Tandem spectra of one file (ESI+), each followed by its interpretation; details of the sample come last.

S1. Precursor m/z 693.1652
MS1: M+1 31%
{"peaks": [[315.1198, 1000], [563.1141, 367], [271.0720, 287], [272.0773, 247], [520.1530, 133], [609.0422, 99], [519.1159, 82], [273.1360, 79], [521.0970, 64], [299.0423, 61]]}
Ranked ion formulas (unconfirmed): C23H39N2O18P2+ (84% of fragment height). Retention 52.3 min. CE 35.

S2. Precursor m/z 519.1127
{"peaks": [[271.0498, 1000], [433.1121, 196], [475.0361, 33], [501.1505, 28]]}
Ion formula probably C24H23O13+. A better scan would help confirm this. Some main peaks are unassigned, so the spectrum may be mixed. The spectrum may be mixed. Retention 52.3 min. CE 35.

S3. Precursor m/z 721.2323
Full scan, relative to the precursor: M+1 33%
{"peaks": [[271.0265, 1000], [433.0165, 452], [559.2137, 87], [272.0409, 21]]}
Ranked ion formulas (unconfirmed): C28H42N4O16P+ (90% of fragment height). Retention 52.3 min. CE 35.

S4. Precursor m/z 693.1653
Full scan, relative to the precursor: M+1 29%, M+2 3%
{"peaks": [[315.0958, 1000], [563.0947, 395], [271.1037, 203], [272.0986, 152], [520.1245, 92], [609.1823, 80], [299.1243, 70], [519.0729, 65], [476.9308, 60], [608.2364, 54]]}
Ranked ion formulas (unconfirmed): C30H30N4NaO14+ (86% of fragment height). Retention 52.3 min. CE 35.

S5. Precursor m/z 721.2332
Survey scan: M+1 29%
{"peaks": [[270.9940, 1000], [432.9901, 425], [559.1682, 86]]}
Ranked ion formulas (unconfirmed): C34H41O17+ (95% of fragment height). If right, neutral C34H40O17, [M+H]+. Assuming C34H41O17+: main product ions: 559.1682 C24H31O15+, 432.9901 C14H9O16+, 270.9940 C6H7O12+. Retention 52.3 min. CE 35.

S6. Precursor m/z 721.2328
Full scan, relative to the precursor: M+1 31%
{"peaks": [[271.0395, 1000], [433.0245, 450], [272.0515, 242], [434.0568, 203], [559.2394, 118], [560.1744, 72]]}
Ranked ion formulas (unconfirmed): C28H42N4O16P+ (94% of fragment height). Retention 52.4 min. CE 35.

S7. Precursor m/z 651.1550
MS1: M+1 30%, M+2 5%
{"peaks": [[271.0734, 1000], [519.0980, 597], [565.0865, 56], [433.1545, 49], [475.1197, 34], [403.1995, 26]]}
Ranked ion formulas (unconfirmed): C23H32N4O16P+ (96% of fragment height). Retention 52.5 min. CE 35.

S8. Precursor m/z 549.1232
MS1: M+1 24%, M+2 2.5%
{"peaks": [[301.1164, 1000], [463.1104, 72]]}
The ion is C25H25O14+. A better scan would help confirm this. Some main peaks are unassigned, so the spectrum may be mixed. Retention 52.6 min. CE 35.

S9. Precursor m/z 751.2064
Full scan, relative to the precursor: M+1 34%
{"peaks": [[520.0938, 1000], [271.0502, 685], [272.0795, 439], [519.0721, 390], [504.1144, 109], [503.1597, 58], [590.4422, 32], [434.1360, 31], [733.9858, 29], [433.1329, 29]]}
Ranked ion formulas (unconfirmed): C28H40N4O18P+ (87% of fragment height). Retention 52.6 min. CE 35.

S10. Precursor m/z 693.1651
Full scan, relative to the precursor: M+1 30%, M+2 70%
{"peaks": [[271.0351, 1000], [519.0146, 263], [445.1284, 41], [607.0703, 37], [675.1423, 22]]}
Ranked ion formulas (unconfirmed): C30H30N4NaO14+ (90% of fragment height). Retention 52.6 min. CE 35.

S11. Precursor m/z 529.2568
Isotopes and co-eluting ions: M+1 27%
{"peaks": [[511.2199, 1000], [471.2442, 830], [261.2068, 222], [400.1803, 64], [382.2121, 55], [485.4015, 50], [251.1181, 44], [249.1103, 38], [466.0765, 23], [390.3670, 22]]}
Unknown. Retention 52.6 min. CE 35.

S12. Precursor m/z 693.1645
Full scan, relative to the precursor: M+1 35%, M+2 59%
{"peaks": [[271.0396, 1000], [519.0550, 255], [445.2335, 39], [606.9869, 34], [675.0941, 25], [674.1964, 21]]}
Ranked ion formulas (unconfirmed): C25H34N4O17P+ (80% of fragment height). Retention 52.7 min. CE 35.

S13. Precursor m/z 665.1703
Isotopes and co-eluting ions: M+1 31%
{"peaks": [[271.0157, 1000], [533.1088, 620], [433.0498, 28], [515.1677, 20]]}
Ranked ion formulas (unconfirmed): C24H34N4O16P+ (95% of fragment height). Retention 52.7 min. CE 35.

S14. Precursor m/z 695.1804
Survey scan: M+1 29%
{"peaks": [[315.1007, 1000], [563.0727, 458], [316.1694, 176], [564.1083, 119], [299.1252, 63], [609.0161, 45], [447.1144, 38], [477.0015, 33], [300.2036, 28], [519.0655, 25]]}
Ranked ion formulas (unconfirmed): C25H36N4O17P+ (94% of fragment height). Retention 52.9 min. CE 35.

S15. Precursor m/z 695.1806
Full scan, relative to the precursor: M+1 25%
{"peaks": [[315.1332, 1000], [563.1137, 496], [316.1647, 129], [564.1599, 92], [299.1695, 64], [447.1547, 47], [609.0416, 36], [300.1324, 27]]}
Ranked ion formulas (unconfirmed): C25H36N4O17P+ (92% of fragment height). Retention 53.0 min. CE 35.

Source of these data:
Listed for the study as a whole: Petroselinum crispum, blank sample
Acquired on: LTQ-FT (Thermo Fisher Scientific)
Run details: organism: Petroselinum crispum; tissue: shoot; treatment: greenhouse grown; cultivar: Paramount
Project: LC-MS analysis of parsley
